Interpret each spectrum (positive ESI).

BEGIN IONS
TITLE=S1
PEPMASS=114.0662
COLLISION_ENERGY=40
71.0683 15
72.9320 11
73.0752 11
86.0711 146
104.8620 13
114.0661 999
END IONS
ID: C4H8N3O+; most likely C4H7N3O as [M+H]+. No structure assigned. Estimated probability 0.77. Eluted at 18.3 min.
Fragment ions: m/z 86.0711 C3H8N3+ loss of CO | m/z 114.0661 C4H8N3O+ (precursor)
Structure candidates for C4H7N3O [M+H]+, most likely first: Creatinine, CN1CC(=O)NC1=N (11%) | none of these (89%)

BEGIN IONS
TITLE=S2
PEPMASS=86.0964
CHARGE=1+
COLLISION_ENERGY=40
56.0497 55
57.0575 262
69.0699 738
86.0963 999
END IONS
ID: C5H12N+; most likely C5H11N as [M+H]+. No structure assigned. Estimated probability 0.81. Eluted at 18.3 min.
Fragment ions: m/z 56.0497 C3H6N+ loss of C2H6 | m/z 69.0699 C5H9+ loss of NH3 | m/z 86.0963 C5H12N+ (precursor)

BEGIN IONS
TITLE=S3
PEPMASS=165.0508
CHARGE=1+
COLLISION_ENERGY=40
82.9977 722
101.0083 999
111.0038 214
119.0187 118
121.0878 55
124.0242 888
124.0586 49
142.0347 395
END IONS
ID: Reads as magnesium adduct ion (MgC6H9N2O2+). Estimated probability 0.87. Eluted at 18.0 min.

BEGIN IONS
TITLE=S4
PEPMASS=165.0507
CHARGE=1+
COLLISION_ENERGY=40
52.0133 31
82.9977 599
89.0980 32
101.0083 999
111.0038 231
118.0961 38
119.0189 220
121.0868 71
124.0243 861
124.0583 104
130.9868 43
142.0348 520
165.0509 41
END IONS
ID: Reads as magnesium adduct ion (MgC6H9N2O2+). Estimated probability 0.87. Eluted at 18.3 min.

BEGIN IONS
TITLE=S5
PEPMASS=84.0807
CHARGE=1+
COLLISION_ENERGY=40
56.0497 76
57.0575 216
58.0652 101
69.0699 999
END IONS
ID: Ion formula C5H10N+; adduct and structure open. Eluted at 17.9 min.

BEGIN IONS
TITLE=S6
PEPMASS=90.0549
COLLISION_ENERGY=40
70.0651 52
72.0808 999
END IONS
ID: Ion formula probably C3H8NO2+. Much of the strong signal is not assigned to this ion. Eluted at 18.3 min.

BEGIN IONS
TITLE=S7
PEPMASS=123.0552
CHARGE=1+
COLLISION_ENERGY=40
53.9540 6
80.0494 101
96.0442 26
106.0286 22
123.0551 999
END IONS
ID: Tentatively Nicotinamide, NC(=O)c1cccnc1 (C6H6N2O, [M+H]+). Estimated probability 0.60. Eluted at 18.3 min.
Fragment ions: m/z 80.0494 C5H6N+ loss of HNCO | m/z 96.0442 C5H6NO+ loss of HCN | m/z 106.0286 C6H4NO+ loss of NH3 | m/z 123.0551 C6H7N2O+ (precursor)
Structure candidates for C6H6N2O [M+H]+, most likely first: Nicotinamide, NC(=O)c1cccnc1 (60%) | none of these (40%)

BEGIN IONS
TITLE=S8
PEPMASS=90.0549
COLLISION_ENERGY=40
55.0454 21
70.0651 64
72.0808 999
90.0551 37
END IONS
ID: Ion formula probably C3H8NO2+. Much of the strong signal is not assigned to this ion. Eluted at 18.1 min.

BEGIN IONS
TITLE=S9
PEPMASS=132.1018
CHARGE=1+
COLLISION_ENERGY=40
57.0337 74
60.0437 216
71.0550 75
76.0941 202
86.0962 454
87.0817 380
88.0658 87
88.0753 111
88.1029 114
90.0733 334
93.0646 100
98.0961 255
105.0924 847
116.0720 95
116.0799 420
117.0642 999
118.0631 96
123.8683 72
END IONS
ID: C6H14NO2+; most likely C6H13NO2 as [M+H]+. No structure assigned. Eluted at 18.4 min.

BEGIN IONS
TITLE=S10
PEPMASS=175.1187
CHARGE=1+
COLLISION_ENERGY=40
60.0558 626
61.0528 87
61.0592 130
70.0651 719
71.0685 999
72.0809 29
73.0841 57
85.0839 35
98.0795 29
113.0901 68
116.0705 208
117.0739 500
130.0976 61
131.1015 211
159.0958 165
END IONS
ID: Ion formula C6H15N4O2+; adduct and structure open. Much of the strong signal is not assigned to this ion. Eluted at 17.9 min.

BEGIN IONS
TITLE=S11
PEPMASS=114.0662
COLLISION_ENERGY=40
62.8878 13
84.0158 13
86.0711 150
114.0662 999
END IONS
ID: C4H8N3O+; most likely C4H7N3O as [M+H]+. No structure assigned. Estimated probability 0.81. Eluted at 18.1 min.
Fragment ions: m/z 86.0711 C3H8N3+ loss of CO | m/z 114.0662 C4H8N3O+ (precursor)
Structure candidates for C4H7N3O [M+H]+, most likely first: Creatinine, CN1CC(=O)NC1=N (11%) | none of these (89%)

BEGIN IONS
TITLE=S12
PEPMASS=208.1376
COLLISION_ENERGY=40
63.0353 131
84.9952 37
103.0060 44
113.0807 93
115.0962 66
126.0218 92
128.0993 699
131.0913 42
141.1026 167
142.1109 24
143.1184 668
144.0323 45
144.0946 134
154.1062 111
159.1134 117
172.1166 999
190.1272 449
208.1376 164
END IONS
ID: Mass differences fit H2O to 190.1272, 2 H2O to 172.1166, 3 H2O to 154.1062. Eluted at 18.1 min.

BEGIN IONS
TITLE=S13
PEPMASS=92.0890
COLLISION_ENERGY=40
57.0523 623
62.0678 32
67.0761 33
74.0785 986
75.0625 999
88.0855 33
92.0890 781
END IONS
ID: Mass differences fit NH3 to 75.0625, H2O to 74.0785, H2O + NH3 to 57.0523. Eluted at 18.3 min.

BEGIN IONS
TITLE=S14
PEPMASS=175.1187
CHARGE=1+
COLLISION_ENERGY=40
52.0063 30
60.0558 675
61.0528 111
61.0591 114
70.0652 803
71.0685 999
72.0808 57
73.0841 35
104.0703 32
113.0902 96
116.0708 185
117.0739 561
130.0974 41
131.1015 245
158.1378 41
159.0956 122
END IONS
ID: Ion formula C6H15N4O2+; adduct and structure open. Much of the strong signal is not assigned to this ion. Eluted at 18.1 min.

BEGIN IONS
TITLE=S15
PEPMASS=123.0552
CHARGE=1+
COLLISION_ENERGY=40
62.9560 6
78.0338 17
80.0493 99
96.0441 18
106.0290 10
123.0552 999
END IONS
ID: Tentatively Nicotinamide, NC(=O)c1cccnc1 (C6H6N2O, [M+H]+). Estimated probability 0.61. Eluted at 18.1 min.
Fragment ions: m/z 78.0338 C5H4N+ loss of CH3NO | m/z 80.0493 C5H6N+ loss of HNCO | m/z 96.0441 C5H6NO+ loss of HCN | m/z 106.0290 C6H4NO+ loss of NH3 | m/z 123.0552 C6H7N2O+ (precursor)
Structure candidates for C6H6N2O [M+H]+, most likely first: Nicotinamide, NC(=O)c1cccnc1 (61%) | none of these (39%)

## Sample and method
Sample origin: Mus musculus
Acquired on: Thermo Q Exactive Orbitrap
Treatment: none (no isotopic labeling)
Strain: Rx-GFP knock-in EB5 embryonic stem cell line
Material: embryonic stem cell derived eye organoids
Extract: 80% methanol
Genotype: wild type
Sample metadata: chromatography: HILIC; XBridge BEH Amide (100 x 3.0mm, 3.5um)
Title: Natural abundance of isotopic metabolite detection in mouse eye orgnaoids.
